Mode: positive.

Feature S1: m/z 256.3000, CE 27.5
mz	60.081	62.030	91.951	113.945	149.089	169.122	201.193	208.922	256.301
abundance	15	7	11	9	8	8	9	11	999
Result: Composition C17H38N+; not identified further. RT = 13.2 min

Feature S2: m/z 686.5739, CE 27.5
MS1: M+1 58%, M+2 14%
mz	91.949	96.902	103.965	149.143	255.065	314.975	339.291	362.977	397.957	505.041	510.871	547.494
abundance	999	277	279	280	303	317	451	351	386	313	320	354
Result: Likely inorganic or metal-containing ion. Estimated probability 0.65. RT = 13.2 min

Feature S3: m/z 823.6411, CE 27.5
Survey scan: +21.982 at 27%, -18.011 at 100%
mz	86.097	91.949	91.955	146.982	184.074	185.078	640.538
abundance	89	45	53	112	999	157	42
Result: Probably PC O-40:5, C48H88NO7P, as [M+H]+. What was isolated is the M+1 isotope of that ion. Estimated probability 0.83. RT = 13.2 min

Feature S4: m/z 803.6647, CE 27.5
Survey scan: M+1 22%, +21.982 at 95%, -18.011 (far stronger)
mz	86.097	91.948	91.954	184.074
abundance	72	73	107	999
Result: Ion formula probably C45H92N2O7P+. Estimated probability 0.86. RT = 13.2 min.
Peaks: m/z 86.097 C5H12N+; m/z 184.074 C5H15NO4P+

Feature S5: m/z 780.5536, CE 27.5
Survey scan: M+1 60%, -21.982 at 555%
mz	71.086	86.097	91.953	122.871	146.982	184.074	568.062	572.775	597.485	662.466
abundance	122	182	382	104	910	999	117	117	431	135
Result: Probably PC 36:5, C44H78NO8P, as [M+H]+. RT = 13.2 min

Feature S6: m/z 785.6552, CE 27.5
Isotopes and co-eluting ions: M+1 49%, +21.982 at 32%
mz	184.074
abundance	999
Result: Ion C45H90N2O6P+, likely [M+H]+ of C45H89N2O6P; structure open. Likely class: Sphingolipids. Estimated probability 0.72. RT = 13.2 min.
Peaks: m/z 184.074 C5H15NO4P+

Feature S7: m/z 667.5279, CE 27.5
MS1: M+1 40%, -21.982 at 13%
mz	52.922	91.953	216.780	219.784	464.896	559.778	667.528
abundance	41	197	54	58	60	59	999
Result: Likely inorganic or metal-containing ion. Estimated probability 0.65. RT = 13.3 min

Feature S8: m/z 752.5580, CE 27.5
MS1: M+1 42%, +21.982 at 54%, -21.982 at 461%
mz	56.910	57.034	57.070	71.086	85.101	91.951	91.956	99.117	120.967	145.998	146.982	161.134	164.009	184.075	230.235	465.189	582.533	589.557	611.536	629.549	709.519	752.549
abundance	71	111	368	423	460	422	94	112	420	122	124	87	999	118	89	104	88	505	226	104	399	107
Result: Ion formula probably C41H80NNaO7P+. A better scan would help confirm this. Estimated probability 0.90. RT = 13.3 min.
Peaks: m/z 57.034 C3H5O+; m/z 57.070 C4H9+; m/z 71.086 C5H11+; m/z 85.101 C6H13+; m/z 99.117 C7H15+; m/z 145.998 C2H6NNaO3P+; m/z 146.982 C2H5NaO4P+; m/z 161.134 C12H17+; m/z 164.009 C2H8NNaO4P+; m/z 611.536 C39H72NaO3+; m/z 629.549 C39H74NaO4+; m/z 709.519 C39H75NaO7P+ loss of C2H5N

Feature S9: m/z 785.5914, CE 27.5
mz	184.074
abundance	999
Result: Ion formula probably C42H84NNaO8P+. What was isolated is the M+1 isotope of that ion. Estimated probability 0.73. The spectrum may be mixed. RT = 13.3 min

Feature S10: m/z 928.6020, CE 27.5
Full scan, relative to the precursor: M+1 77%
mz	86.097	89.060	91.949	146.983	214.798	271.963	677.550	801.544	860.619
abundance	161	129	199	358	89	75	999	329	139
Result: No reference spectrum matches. No formula scored well. Low-mass fragments fit 89.060 C4H9O2+, 86.097 C5H12N+. RT = 13.3 min

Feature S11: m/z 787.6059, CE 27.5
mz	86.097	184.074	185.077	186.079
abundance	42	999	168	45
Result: Composition C44H85NO8P+; not identified further. Likely class: Glycerophospholipids. What was isolated is the M+1 isotope of that ion. Estimated probability 0.94. The spectrum may be mixed. RT = 13.3 min

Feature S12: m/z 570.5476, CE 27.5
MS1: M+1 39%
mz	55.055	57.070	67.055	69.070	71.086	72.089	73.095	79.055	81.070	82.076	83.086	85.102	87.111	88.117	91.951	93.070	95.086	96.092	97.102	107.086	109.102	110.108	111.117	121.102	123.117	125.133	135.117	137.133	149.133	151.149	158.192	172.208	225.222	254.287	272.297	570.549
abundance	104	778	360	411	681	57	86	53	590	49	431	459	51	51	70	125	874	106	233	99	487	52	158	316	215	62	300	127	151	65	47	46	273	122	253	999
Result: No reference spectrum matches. Formula candidates: C35H72NO4+ 0.69. If C35H72NO4+: fragment formulas: 272.297 C17H38NO+, 225.222 C15H29O+, 151.149 C11H19+, 149.133 C11H17+, 137.133 C10H17+, 135.117 C10H15+, 125.133 C9H17+, 123.117 C9H15+, 121.102 C9H13+, 111.117 C8H15+, 109.102 C8H13+, 107.086 C8H11+, 97.102 C7H13+, 95.086 C7H11+, 93.070 C7H9+, 85.102 C6H13+, 83.086 C6H11+, 81.070 C6H9+, 79.055 C6H7+, 71.086 C5H11+, 69.070 C5H9+, 67.055 C5H7+, 57.070 C4H9+, 55.055 C4H7+. RT = 13.3 min

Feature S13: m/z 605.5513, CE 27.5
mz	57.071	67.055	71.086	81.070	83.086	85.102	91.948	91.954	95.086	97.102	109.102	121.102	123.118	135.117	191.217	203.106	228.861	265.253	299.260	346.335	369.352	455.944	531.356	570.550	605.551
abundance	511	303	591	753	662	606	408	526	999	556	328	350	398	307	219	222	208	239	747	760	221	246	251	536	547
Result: Ion C39H73O4+, likely [M+H-H2O]+ of C39H74O5; structure open. A better scan would help confirm this. Estimated probability 0.79. The spectrum may be mixed. RT = 13.3 min.
Peaks: m/z 57.071 C4H9+; m/z 67.055 C5H7+; m/z 71.086 C5H11+; m/z 81.070 C6H9+; m/z 83.086 C6H11+; m/z 85.102 C6H13+; m/z 95.086 C7H11+; m/z 97.102 C7H13+; m/z 109.102 C8H13+; m/z 121.102 C9H13+; m/z 123.118 C9H15+; m/z 135.117 C10H15+; m/z 265.253 C18H33O+; m/z 299.260 C18H35O3+; m/z 605.551 C39H73O4+ (precursor)

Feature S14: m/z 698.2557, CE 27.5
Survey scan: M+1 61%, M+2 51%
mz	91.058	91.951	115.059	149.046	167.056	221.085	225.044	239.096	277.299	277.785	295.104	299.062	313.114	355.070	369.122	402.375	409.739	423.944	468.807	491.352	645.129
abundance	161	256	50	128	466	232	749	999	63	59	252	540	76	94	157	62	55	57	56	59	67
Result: Likely siloxane background ion. Estimated probability 0.95. RT = 13.3 min

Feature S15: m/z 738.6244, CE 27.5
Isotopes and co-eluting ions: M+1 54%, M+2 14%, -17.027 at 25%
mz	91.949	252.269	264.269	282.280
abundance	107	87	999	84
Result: A weak lead: HexCer 38:1;O2, C44H85NO8, [M+H-H2O]+. Estimated probability 0.56. RT = 13.3 min.
Peaks: m/z 252.269 C17H34N+; m/z 264.269 C18H34N+; m/z 282.280 C18H36NO+

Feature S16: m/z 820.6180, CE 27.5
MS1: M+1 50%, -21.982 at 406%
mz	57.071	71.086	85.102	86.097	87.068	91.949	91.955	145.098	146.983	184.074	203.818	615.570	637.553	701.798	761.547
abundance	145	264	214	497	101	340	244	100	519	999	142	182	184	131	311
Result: Ion C48H87NO7P+, likely [M+H]+ of C48H86NO7P; structure open. A better scan would help confirm this. Estimated probability 0.93. RT = 13.3 min.
Peaks: m/z 57.071 C4H9+; m/z 71.086 C5H11+; m/z 85.102 C6H13+; m/z 86.097 C5H12N+; m/z 184.074 C5H15NO4P+; m/z 615.570 C41H75O3+; m/z 761.547 C45H78O7P+ loss of C3H9N

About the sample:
Species: Mus musculus
Mass spectrometer: Thermo Q Exactive Orbitrap
Medium: control diet
Treatment: vehicle
Material: blood plasma
Sample metadata: chromatography: Reversed phase; Thermo Acclaim C30 (150 x 2.1mm,3um); diet: ctrl; sample source: Plasma
Dataset: Diet modulates the protective effects of dimethyl fumarate mediated by the immunometabolic neutrophil receptor HCA2 - Lipidomics
